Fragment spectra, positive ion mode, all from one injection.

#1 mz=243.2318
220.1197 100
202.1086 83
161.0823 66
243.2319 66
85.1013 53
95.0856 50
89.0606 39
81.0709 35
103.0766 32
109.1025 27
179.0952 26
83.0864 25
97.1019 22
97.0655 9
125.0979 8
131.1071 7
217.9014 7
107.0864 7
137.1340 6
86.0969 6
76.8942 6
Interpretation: Ion C15H31O2+, likely [M+H]+ of C15H30O2; structure open. Confidence 0.82. It comes off at 21 s.
Assigned peaks: m/z 243.2319 C15H31O2+ (precursor); m/z 131.1071 C7H15O2+ (loss of C8H16); m/z 109.1025 C8H13+ (loss of C7H18O2); m/z 107.0864 C8H11+ (loss of C7H20O2); m/z 103.0766 C5H11O2+ (loss of C10H20); m/z 97.1019 C7H13+ (loss of C8H18O2); m/z 97.0655 C6H9O+ (loss of C9H22O); m/z 95.0856 C7H11+ (loss of C8H20O2); m/z 85.1013 C6H13+ (loss of C9H18O2); m/z 83.0864 C6H11+ (loss of C9H20O2); m/z 81.0709 C6H9+ (loss of C9H22O2)

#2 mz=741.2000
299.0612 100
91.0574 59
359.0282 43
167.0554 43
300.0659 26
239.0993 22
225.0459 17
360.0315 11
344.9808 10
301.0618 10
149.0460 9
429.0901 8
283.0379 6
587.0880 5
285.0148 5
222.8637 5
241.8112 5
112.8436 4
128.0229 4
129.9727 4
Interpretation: Reads as siloxane background ion. Confidence 0.95. It comes off at 26 s.

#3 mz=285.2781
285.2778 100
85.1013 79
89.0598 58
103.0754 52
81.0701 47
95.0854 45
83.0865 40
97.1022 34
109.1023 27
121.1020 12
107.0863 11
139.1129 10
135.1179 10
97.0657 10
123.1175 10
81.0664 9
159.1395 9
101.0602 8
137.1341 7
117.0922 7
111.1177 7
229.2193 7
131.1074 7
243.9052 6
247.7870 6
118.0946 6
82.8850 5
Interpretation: [M+H]+ of C18H36O2; a weak lead is stearic acid, CCCCCCCCCCCCCCCCCC(=O)O or something close to it. Likely class: Fatty Acyls. Confidence 0.53. It comes off at 9 s.
Assigned peaks: m/z 285.2778 C18H37O2+ (precursor); m/z 139.1129 C9H15O+ (loss of C9H22O); m/z 135.1179 C10H15+ (loss of C8H22O2); m/z 131.1074 C7H15O2+ (loss of C11H22); m/z 123.1175 C9H15+ (loss of C9H22O2); m/z 121.1020 C9H13+ (loss of C9H24O2); m/z 117.0922 C6H13O2+ (loss of C12H24); m/z 111.1177 C8H15+ (loss of C10H22O2); m/z 109.1023 C8H13+ (loss of C10H24O2); m/z 107.0863 C8H11+ (loss of C10H26O2); m/z 103.0754 C5H11O2+ (loss of C13H26); m/z 101.0602 C5H9O2+ (loss of C13H28); m/z 97.1022 C7H13+ (loss of C11H24O2); m/z 97.0657 C6H9O+ (loss of C12H28O); m/z 95.0854 C7H11+ (loss of C11H26O2); m/z 85.1013 C6H13+; m/z 83.0865 C6H11+; m/z 81.0701 C6H9+
Possible structures for C18H36O2 [M+H]+ (probability): stearic acid, CCCCCCCCCCCCCCCCCC(=O)O 53%; 7,15-dimethylhexadecanoic acid, CC(C)CCCCCCCC(C)CCCCCC(=O)O 3%; 10,15-dimethylhexadecanoic acid, CC(C)CCCCC(C)CCCCCCCCC(=O)O 3%; other 41%

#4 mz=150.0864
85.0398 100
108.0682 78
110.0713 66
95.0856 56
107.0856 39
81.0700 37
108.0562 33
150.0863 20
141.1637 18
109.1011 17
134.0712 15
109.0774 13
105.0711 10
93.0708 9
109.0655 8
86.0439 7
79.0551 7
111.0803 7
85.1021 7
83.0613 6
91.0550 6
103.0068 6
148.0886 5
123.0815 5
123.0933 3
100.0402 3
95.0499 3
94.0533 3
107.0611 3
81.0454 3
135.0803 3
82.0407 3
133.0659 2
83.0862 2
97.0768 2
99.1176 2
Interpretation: No annotation. It comes off at 23 s.

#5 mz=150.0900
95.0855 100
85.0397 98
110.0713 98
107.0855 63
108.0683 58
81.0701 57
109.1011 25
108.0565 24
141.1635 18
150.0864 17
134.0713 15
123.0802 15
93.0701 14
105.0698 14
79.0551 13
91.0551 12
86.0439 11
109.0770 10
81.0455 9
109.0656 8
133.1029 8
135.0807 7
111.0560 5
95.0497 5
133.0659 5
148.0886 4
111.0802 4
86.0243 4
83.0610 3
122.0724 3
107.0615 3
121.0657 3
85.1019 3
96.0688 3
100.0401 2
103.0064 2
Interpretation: Precursor loses HCN to 123.0802. By mass alone: 109.0770 C6H9N2+, 107.0855 C8H11+, 105.0698 C8H9+, 95.0855 C7H11+, 93.0701 C7H9+, 81.0701 C6H9+, 81.0455 C4H5N2+. It comes off at 29 s.

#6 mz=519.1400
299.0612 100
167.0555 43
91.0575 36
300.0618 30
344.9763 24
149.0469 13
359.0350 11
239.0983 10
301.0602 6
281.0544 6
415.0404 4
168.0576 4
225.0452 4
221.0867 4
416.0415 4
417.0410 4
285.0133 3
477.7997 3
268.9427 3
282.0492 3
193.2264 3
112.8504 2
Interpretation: Reads as siloxane background ion. Confidence 0.95. It comes off at 12 s.

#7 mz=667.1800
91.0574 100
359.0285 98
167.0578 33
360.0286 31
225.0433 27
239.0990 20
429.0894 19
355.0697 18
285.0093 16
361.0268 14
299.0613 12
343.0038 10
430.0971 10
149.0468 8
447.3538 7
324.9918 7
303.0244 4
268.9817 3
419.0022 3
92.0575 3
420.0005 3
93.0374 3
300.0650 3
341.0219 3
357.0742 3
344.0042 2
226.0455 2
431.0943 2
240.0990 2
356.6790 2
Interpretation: Reads as siloxane background ion. Confidence 0.95. It comes off at 3 s.

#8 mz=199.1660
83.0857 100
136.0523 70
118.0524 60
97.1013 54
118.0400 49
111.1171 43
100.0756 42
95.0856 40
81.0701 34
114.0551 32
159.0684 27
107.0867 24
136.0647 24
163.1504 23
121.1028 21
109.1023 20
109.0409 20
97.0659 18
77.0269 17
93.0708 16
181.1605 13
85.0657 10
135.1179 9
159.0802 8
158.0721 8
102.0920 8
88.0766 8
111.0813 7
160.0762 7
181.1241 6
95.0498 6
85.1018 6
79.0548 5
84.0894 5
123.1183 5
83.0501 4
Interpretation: No confident match or formula. It comes off at 28 s.

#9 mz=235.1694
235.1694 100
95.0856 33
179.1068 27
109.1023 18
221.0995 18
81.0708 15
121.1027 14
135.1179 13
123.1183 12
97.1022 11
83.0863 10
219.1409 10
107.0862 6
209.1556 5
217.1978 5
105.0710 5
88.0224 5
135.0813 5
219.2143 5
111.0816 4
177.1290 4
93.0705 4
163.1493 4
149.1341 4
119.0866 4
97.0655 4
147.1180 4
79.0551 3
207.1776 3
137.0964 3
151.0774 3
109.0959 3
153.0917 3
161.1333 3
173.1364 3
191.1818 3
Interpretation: Ion C15H23O2+, likely [M+H]+ of C15H22O2; structure open. Confidence 0.85. It comes off at 8 s.
Assigned peaks: m/z 235.1694 C15H23O2+ (precursor); m/z 179.1068 C11H15O2+ (loss of C4H8); m/z 163.1493 C12H19+ (loss of C3H4O2); m/z 161.1333 C12H17+ (loss of C3H6O2); m/z 153.0917 C9H13O2+ (loss of C6H10); m/z 147.1180 C11H15+ (loss of C4H8O2); m/z 137.0964 C9H13O+ (loss of C6H10O); m/z 135.1179 C10H15+ (loss of C5H8O2); m/z 135.0813 C9H11O+ (loss of C6H12O); m/z 119.0866 C9H11+ (loss of C6H12O2); m/z 111.0816 C7H11O+ (loss of C8H12O); m/z 109.1023 C8H13+ (loss of C7H10O2); m/z 107.0862 C8H11+ (loss of C7H12O2); m/z 105.0710 C8H9+ (loss of C7H14O2); m/z 97.1022 C7H13+ (loss of C8H10O2); m/z 97.0655 C6H9O+ (loss of C9H14O); m/z 95.0856 C7H11+ (loss of C8H12O2); m/z 93.0705 C7H9+ (loss of C8H14O2); m/z 83.0863 C6H11+ (loss of C9H12O2); m/z 81.0708 C6H9+ (loss of C9H14O2); m/z 79.0551 C6H7+ (loss of C9H16O2)
Possible structures for C15H22O2 [M+H]+ (probability): 3,5-Ditert-butyl-4-hydroxybenzaldehyde, CC(C)(C)c1cc(C=O)cc(C(C)(C)C)c1O 17%; 3,5-Di-tert-butylsalicylaldehyde, CC(C)(C)c1cc(C=O)c(O)c(C(C)(C)C)c1 5%; other 78%

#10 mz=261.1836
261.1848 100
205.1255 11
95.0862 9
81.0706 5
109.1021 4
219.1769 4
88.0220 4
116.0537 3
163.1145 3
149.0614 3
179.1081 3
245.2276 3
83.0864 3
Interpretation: Tentative composition C17H25O2+. A better scan would help confirm this. It comes off at 18 s.

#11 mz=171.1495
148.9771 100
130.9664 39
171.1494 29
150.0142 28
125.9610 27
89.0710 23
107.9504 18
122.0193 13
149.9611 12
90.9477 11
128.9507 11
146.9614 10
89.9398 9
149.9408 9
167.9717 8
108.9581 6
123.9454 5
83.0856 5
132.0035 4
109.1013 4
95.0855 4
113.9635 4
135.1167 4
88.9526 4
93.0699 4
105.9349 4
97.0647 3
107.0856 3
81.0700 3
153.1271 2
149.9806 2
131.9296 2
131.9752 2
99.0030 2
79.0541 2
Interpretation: Tentative composition C9H19N2O+. A better scan would help confirm this. Much of the strong signal is not assigned to this ion. It comes off at 33 s.

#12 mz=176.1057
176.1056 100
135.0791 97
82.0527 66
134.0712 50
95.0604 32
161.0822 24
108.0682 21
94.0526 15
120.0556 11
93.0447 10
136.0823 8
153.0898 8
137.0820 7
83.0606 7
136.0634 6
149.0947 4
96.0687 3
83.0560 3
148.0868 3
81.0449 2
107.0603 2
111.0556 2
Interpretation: Tentative composition C11H14NO+. A better scan would help confirm this. It comes off at 25 s.

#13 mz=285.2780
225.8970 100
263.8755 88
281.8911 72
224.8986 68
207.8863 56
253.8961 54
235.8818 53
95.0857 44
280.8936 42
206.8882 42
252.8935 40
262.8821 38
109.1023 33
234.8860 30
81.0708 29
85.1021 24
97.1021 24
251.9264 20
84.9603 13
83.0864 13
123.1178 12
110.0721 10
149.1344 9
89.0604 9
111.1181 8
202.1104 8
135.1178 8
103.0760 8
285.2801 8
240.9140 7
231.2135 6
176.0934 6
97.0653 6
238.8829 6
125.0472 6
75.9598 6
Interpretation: Composition C18H37O2+; not identified further. A better scan would help confirm this. Much of the strong signal is not assigned to this ion. It comes off at 32 s.

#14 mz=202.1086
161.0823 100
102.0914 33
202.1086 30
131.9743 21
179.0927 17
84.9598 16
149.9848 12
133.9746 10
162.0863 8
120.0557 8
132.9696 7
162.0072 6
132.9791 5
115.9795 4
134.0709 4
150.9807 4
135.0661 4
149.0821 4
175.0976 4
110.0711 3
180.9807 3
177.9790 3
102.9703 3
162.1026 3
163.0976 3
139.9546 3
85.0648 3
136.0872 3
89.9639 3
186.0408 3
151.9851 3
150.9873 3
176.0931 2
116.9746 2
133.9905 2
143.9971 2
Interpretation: Composition C10H12N5+; not identified further. A better scan would help confirm this. Confidence 0.97. It comes off at 31 s.
Assigned peaks: m/z 202.1086 C10H12N5+ (precursor); m/z 161.0823 C8H9N4+ (loss of C2H3N); m/z 134.0709 C7H8N3+ (loss of C3H4N2); m/z 120.0557 C6H6N3+ (loss of C4H6N2)

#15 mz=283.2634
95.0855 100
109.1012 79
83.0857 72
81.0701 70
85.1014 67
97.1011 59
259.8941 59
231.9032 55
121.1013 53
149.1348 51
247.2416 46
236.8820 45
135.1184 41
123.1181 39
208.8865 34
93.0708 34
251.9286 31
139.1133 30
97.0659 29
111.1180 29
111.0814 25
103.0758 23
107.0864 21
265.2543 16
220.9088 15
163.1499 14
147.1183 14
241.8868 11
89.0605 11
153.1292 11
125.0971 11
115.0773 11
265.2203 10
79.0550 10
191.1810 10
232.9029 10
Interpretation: Ion C18H35O2+, likely [M+H]+ of C18H34O2; structure open. Likely class: Fatty Acyls. Confidence 0.83. It comes off at 32 s.
Assigned peaks: m/z 265.2543 C18H33O+ (loss of H2O); m/z 247.2416 C18H31+ (loss of 2 H2O); m/z 125.0971 C8H13O+ (loss of C10H22O); m/z 123.1181 C9H15+ (loss of C9H20O2); m/z 121.1013 C9H13+ (loss of C9H22O2); m/z 111.1180 C8H15+ (loss of C10H20O2); m/z 111.0814 C7H11O+ (loss of C11H24O); m/z 109.1012 C8H13+ (loss of C10H22O2); m/z 107.0864 C8H11+ (loss of C10H24O2); m/z 103.0758 C5H11O2+ (loss of C13H24); m/z 97.1011 C7H13+ (loss of C11H22O2); m/z 97.0659 C6H9O+ (loss of C12H26O); m/z 95.0855 C7H11+ (loss of C11H24O2); m/z 93.0708 C7H9+ (loss of C11H26O2); m/z 85.1014 C6H13+ (loss of C12H22O2); m/z 83.0857 C6H11+; m/z 81.0701 C6H9+; m/z 79.0550 C6H7+

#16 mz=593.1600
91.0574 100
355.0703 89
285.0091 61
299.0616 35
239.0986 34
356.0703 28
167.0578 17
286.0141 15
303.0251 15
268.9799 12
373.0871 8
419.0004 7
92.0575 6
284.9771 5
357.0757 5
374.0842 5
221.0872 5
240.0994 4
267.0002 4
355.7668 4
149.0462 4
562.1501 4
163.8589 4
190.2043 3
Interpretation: Reads as siloxane background ion. Confidence 0.95. It comes off at 10 s.

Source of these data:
Mass spectrometer: Q Exactive
Preparation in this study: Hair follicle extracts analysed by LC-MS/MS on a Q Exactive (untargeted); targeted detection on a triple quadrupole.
Run type: standard
Data set: hair follicles propimycin detection
MassIVE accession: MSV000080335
